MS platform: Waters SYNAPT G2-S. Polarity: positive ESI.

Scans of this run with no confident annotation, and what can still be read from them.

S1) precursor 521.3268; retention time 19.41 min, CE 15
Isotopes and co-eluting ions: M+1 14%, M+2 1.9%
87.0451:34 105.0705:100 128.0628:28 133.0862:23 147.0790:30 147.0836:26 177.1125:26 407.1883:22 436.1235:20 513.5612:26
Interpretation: Small ions: 87.0451 C4H7O2+.

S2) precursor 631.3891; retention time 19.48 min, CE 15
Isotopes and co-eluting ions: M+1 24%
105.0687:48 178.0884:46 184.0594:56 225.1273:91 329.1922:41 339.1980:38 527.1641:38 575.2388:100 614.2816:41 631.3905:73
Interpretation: Likely multiply charged ion. Another ion of the same compound would help confirm this.

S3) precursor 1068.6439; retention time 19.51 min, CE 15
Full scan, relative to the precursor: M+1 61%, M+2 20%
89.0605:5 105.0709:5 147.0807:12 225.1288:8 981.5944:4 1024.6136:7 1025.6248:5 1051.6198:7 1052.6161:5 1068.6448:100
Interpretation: Losses from the precursor: NH3 to 1051.6198. Small ions: 89.0605 C4H9O2+. Possible markers: 89.0605 (polyethylene glycol unit).

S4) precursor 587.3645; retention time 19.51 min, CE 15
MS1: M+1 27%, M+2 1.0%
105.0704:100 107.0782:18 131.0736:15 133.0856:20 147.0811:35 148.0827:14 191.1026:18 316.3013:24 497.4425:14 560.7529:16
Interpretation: Likely multiply charged ion. Another ion of the same compound would help confirm this.

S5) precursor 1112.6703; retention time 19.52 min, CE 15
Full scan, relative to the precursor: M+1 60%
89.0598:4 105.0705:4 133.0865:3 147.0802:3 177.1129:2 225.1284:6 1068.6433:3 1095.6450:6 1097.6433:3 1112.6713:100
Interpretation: Losses from the precursor: NH3 to 1095.6450. Small ions: 89.0598 C4H9O2+. Possible markers: 89.0598 (polyethylene glycol unit).

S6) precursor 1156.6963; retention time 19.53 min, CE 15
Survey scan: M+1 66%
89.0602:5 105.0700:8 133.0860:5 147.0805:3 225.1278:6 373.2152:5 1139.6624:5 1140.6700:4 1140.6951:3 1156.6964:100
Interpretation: Losses from the precursor: NH3 to 1139.6624. Small ions: 89.0602 C4H9O2+. Possible markers: 89.0602 (polyethylene glycol unit).

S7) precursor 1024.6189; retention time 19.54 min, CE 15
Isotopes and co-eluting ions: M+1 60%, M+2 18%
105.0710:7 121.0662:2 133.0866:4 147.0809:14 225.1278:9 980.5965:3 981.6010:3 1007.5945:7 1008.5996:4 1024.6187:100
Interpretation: Losses from the precursor: NH3 to 1007.5945.

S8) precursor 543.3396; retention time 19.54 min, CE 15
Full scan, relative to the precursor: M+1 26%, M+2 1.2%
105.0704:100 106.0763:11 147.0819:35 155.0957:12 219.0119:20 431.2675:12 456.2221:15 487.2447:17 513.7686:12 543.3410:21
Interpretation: Likely multiply charged ion. Another ion of the same compound would help confirm this.

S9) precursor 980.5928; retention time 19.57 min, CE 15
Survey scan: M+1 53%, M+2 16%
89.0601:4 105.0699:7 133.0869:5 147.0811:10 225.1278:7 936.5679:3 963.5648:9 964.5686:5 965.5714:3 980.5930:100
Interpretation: Losses from the precursor: NH3 to 963.5648. Small ions: 89.0601 C4H9O2+. Possible markers: 89.0601 (polyethylene glycol unit).

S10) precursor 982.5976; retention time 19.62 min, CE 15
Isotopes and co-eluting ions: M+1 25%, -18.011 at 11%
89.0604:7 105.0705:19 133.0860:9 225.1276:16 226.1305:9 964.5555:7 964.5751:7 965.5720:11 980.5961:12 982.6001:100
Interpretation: Losses from the precursor: NH3 to 965.5720. Small ions: 89.0604 C4H9O2+. Possible markers: 89.0604 (polyethylene glycol unit).

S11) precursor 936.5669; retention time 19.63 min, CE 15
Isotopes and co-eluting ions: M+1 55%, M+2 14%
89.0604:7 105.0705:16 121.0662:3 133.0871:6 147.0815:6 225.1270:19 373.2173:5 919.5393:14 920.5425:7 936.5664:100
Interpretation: Losses from the precursor: NH3 to 919.5393. Small ions: 89.0604 C4H9O2+. Possible markers: 89.0604 (polyethylene glycol unit).

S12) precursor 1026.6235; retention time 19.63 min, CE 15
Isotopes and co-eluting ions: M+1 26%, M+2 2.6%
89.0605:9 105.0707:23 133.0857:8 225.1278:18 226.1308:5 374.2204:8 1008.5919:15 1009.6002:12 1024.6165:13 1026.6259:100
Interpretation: Losses from the precursor: NH3 to 1009.6002. Small ions: 89.0605 C4H9O2+. Possible markers: 89.0605 (polyethylene glycol unit).

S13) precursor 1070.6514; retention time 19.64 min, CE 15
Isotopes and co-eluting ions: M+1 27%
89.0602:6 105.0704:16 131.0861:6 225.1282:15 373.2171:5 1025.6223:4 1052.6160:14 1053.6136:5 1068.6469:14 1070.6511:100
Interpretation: Losses from the precursor: CH3NO to 1025.6223. Small ions: 89.0602 C4H9O2+. Possible markers: 89.0602 (polyethylene glycol unit).

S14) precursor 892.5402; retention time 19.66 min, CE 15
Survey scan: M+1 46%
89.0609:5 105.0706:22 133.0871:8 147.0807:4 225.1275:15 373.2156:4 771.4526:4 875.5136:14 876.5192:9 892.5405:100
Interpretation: Best ion formula, uncertain: C48H78NO14+.
Structure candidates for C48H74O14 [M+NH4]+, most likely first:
- CC(c1ccccc1)c1ccc(OCCOCCOCCOCCOCCOCCOCCOCCOCCOCCOCCOCCOCCO)c(C(C)c2ccccc2)c1 0.22
- other 0.78
Annotated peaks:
- m/z 105.0706 C8H9+
- m/z 147.0807 C10H11O+
- m/z 225.1275 C16H17O+
- m/z 373.2156 C26H29O2+
- m/z 771.4526 C40H67O14+ loss of C8H11N
- m/z 875.5136 C48H75O14+ loss of NH3
- m/z 892.5405 C48H78NO14+ (precursor)

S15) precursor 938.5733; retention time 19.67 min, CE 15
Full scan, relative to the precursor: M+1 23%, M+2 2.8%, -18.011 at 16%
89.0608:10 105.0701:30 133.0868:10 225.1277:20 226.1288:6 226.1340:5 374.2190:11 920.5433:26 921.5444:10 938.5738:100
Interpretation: Small ions: 89.0608 C4H9O2+. Possible markers: 89.0608 (polyethylene glycol unit).

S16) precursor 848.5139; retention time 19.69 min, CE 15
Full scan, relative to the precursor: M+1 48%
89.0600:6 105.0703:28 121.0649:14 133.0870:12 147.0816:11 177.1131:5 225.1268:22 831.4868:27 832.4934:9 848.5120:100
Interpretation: Best ion formula, uncertain: C46H74NO13+.
Annotated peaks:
- m/z 105.0703 C8H9+
- m/z 121.0649 C8H9O+
- m/z 147.0816 C10H11O+
- m/z 225.1268 C16H17O+
- m/z 831.4868 C46H71O13+ loss of NH3
- m/z 848.5120 C46H74NO13+ (precursor)

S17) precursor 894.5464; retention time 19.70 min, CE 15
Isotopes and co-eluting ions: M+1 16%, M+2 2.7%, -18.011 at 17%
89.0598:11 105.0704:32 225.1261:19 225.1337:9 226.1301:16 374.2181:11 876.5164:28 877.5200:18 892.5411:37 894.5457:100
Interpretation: Losses from the precursor: NH3 to 877.5200. Small ions: 89.0598 C4H9O2+. Possible markers: 89.0598 (polyethylene glycol unit).

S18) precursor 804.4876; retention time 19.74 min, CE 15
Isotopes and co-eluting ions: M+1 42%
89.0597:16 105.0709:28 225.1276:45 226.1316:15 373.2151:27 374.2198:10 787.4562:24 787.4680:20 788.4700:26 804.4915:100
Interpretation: Losses from the precursor: NH3 to 787.4562. Small ions: 89.0597 C4H9O2+. Possible markers: 89.0597 (polyethylene glycol unit).

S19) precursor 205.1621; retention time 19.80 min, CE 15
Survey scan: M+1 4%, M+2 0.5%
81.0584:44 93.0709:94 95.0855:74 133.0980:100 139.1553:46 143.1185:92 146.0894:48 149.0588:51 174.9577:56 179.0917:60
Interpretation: Losses from the precursor: C3H9N to 146.0894. Small ions: 93.0709 C7H9+.

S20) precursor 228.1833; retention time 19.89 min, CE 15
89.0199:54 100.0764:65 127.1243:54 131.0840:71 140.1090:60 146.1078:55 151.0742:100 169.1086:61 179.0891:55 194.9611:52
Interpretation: Losses from the precursor: C3H9N to 169.1086. Small ions: 127.1243 C7H15N2+. The spectrum may be mixed.

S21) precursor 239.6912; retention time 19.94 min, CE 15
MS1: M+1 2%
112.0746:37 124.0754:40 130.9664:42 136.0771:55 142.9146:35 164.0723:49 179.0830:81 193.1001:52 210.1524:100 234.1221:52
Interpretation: Unknown.

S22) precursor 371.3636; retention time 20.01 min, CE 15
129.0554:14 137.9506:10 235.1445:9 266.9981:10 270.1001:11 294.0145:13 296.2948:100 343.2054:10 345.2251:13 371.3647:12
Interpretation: Ranked ion formulas (unconfirmed): C22H47N2O2+ (41% of fragment height). The spectrum may be mixed.

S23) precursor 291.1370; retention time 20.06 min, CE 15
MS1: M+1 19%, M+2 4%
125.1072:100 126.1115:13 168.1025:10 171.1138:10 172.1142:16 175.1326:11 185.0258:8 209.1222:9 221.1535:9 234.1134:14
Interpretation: Ranked ion formulas (unconfirmed): C12H23N2O4S+ (66% of fragment height).

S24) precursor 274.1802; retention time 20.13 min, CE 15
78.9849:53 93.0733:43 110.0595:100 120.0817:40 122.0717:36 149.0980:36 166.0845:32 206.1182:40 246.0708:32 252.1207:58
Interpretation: Best ion formula, uncertain: C17H24NO2+. Much of the strong signal is not assigned to this ion. The spectrum may be mixed.

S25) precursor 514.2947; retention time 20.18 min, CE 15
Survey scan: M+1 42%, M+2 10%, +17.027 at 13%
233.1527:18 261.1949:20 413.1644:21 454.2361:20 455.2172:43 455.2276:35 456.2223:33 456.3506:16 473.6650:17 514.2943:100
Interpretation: Losses from the precursor: C3H9N to 455.2172.

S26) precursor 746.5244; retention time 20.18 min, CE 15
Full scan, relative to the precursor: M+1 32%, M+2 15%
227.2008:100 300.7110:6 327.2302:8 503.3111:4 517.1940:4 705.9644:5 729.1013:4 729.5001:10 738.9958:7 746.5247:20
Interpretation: Best ion formula, uncertain: C36H76NO14+. This spectrum alone may not be enough to confirm it.
Structure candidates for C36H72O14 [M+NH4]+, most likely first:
- CCCCCCCCCCCCOCCOCCOCCOCCOCCOCCOCCOCCOCCOCCOCCOCC(=O)O 0.42
- other 0.58
Annotated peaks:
- m/z 227.2008 C14H27O2+
- m/z 327.2302 C22H31O2+
- m/z 729.5001 C36H73O14+ loss of NH3
- m/z 746.5247 C36H76NO14+ (precursor)

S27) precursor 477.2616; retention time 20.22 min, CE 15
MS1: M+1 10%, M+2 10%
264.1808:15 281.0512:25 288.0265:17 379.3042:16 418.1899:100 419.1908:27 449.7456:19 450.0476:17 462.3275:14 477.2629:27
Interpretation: Losses from the precursor: C3H9N to 418.1899.

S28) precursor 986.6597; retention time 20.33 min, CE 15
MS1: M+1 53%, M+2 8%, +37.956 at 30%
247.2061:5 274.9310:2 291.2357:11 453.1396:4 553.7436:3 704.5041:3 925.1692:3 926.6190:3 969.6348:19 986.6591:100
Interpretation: Losses from the precursor: NH3 to 969.6348.

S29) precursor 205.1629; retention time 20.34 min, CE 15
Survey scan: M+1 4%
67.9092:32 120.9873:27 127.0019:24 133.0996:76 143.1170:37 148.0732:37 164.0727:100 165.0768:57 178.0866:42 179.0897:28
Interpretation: No confident match or formula.

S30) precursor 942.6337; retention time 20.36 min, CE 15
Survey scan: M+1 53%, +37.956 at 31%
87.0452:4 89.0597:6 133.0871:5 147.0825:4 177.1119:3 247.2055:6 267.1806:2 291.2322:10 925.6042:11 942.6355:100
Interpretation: Losses from the precursor: NH3 to 925.6042. Small ions: 89.0597 C4H9O2+, 87.0452 C4H7O2+. Possible markers: 89.0597 (polyethylene glycol unit).
